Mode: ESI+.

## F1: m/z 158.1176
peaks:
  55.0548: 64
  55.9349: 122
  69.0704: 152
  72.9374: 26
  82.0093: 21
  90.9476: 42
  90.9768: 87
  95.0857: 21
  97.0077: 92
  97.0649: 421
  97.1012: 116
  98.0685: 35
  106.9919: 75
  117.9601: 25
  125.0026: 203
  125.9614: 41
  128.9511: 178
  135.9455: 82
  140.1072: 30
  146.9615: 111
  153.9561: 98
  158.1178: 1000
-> Ion formula C8H16NO2+; adduct and structure open. RT 116 s.

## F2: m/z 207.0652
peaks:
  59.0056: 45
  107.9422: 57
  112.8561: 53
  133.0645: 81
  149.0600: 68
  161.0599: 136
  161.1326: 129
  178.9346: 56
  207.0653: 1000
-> Ion formula C11H11O4+; adduct and structure open. RT 119 s.

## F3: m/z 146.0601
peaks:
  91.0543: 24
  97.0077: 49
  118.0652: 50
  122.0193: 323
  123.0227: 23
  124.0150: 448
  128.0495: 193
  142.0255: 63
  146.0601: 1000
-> Ion formula C9H8NO+; adduct and structure open. RT 120 s.

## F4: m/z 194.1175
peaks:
  58.0657: 169  # C3H8N+
  84.9598: 49
  107.0487: 25  # C7H7O+ (C4H9NO lost)
  135.0441: 600  # C8H7O2+ (C3H9N lost)
  136.0475: 31
  194.1176: 1000  # precursor
-> Tentatively (4-carboxyphenyl)methyl-trimethylazanium, C[N+](C)(C)Cc1ccc(C(=O)O)cc1 (C11H16NO2, [M]+). RT 124 s.
Candidates for C11H16NO2 [M]+, with the chance of each: (4-carboxyphenyl)methyl-trimethylazanium, C[N+](C)(C)Cc1ccc(C(=O)O)cc1 (57%); (3-carboxyphenyl)methyl-trimethylazanium, C[N+](C)(C)Cc1cccc(C(=O)O)c1 (6%); something else (37%)

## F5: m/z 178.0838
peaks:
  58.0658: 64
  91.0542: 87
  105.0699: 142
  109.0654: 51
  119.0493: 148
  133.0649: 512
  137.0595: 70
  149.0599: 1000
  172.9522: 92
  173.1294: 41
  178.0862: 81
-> Ion formula C8H13NNaO2+; adduct and structure open. This ion alone may not settle the call. Some main peaks are unassigned, so the spectrum may be mixed. RT 124 s.

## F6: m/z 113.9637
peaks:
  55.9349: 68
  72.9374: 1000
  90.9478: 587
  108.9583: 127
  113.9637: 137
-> Reads as iron adduct ion (FeC2H4NO+). RT 125 s.

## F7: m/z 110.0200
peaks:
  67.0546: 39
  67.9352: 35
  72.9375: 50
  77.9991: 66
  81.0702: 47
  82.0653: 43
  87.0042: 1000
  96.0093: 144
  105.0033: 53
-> Reads as magnesium adduct ion (MgC2H4N3O+). This scan alone may not settle the call. RT 128 s.

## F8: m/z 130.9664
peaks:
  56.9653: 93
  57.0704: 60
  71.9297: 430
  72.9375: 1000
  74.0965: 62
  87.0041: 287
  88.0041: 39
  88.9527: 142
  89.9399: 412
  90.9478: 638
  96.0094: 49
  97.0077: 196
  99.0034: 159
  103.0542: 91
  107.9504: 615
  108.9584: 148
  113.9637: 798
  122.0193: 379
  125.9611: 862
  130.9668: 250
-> Reads as iron adduct ion (FeC2H5NO2+). RT 136 s.

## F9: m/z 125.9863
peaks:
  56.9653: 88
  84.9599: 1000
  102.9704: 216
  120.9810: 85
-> Reads as calcium adduct ion (CaC3H4NO2+). RT 136 s.

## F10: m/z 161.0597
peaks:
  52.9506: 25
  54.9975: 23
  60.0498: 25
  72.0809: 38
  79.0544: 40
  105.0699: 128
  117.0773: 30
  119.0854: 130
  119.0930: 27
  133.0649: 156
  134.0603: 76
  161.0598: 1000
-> Ion formula C10H9O2+; adduct and structure open. RT 137 s.

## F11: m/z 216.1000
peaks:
  105.0700: 164  # C8H9+
  107.0490: 90  # C7H7O+
  157.0263: 1000  # C8H6NaO2+ (C3H9N lost)
  199.0758: 86
  216.1006: 229  # precursor
-> Best ion formula, uncertain: C11H15NNaO2+. This ion alone may not settle the call. RT 151 s.

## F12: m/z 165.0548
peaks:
  56.9653: 50
  69.9191: 43
  72.0446: 355
  91.0543: 104  # C7H7+ (C2H2O3 lost)
  100.9194: 50
  105.0700: 63
  109.1012: 59
  110.0969: 50
  115.9639: 65
  116.9660: 102
  119.0492: 213  # C8H7O+ (CH2O2 lost)
  119.0858: 103
  132.9310: 45
  137.0961: 114
  139.9830: 55
  141.9783: 401
  142.9674: 79
  147.0440: 1000  # C9H7O2+ (H2O lost)
  147.0804: 53
  162.8862: 47
  165.0543: 133  # precursor
-> Ion formula C9H9O3+; adduct and structure open. This scan alone may not settle the call. RT 152 s.

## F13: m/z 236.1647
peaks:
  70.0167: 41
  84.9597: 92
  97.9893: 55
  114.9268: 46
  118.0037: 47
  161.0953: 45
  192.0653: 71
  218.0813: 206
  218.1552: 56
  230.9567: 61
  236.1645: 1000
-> Best ion formula, uncertain: C14H22NO2+. RT 153 s.

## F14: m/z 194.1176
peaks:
  58.0656: 171  # C3H8N+
  84.9598: 51
  105.0698: 19
  107.0493: 29  # C7H7O+ (C4H9NO lost)
  133.1010: 77  # C10H13+ (CH3NO2 lost)
  134.1042: 18
  135.0441: 598  # C8H7O2+ (C3H9N lost)
  136.0482: 23
  147.1166: 29
  162.0549: 85
  194.1176: 1000  # precursor
-> Tentatively (4-carboxyphenyl)methyl-trimethylazanium, C[N+](C)(C)Cc1ccc(C(=O)O)cc1 (C11H16NO2, [M]+). RT 155 s.
Candidates for C11H16NO2 [M]+, with the chance of each: (4-carboxyphenyl)methyl-trimethylazanium, C[N+](C)(C)Cc1ccc(C(=O)O)cc1 (55%); (3-carboxyphenyl)methyl-trimethylazanium, C[N+](C)(C)Cc1cccc(C(=O)O)c1 (6%); something else (39%)

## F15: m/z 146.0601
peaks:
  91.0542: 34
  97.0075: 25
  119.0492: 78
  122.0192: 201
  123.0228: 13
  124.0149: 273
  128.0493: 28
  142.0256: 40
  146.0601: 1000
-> Ion formula C9H8NO+; adduct and structure open. RT 155 s.

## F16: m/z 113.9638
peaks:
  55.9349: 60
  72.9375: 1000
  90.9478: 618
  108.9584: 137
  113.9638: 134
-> Reads as iron adduct ion (FeC2H4NO+). RT 157 s.

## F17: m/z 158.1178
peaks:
  55.0548: 667  # C4H7+
  55.9350: 158
  63.0938: 31
  69.0341: 35
  81.0702: 84  # C6H9+ (C2H7NO2 lost)
  83.0858: 1000  # C6H11+ (C2H5NO2 lost)
  84.0889: 51
  90.9477: 45
  90.9769: 57
  97.0079: 126
  98.0965: 972  # C6H12N+ (C2H4O2 lost)
  99.1000: 36
  106.9920: 96
  113.0962: 159  # C7H13O+ (CH3NO lost)
  117.9594: 50
  125.0028: 185
  126.0914: 563  # C7H12NO+ (CH4O lost)
  128.9509: 157
  135.9455: 113
  141.0915: 31
  146.9612: 96
  153.9565: 62
  158.1178: 443  # precursor
-> Ion C8H16NO2+, likely [M+H]+ of C8H15NO2; structure open. RT 158 s.

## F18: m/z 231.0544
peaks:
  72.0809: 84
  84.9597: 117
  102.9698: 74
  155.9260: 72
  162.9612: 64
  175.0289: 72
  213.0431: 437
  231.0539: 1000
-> Likely metal adduct ion. This scan alone may not settle the call. RT 160 s.

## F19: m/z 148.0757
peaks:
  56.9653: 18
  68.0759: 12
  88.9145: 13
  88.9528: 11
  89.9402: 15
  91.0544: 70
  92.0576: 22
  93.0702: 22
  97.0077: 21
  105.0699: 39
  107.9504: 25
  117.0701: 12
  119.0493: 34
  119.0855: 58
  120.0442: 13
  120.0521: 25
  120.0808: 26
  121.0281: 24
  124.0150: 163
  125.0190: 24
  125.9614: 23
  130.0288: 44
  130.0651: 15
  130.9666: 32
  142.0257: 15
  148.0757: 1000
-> Best ion formula, uncertain: C9H10NO+. RT 161 s.

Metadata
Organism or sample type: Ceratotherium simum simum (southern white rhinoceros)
Acquired on: Q Exactive
Material: feces
Health: healthy
Sex: male
Method: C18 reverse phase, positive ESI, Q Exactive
Extract: methanol-water (1:1)
Study: SD Zoo - Rhino fecal samples 2019
Keywords: Rhino, fecal
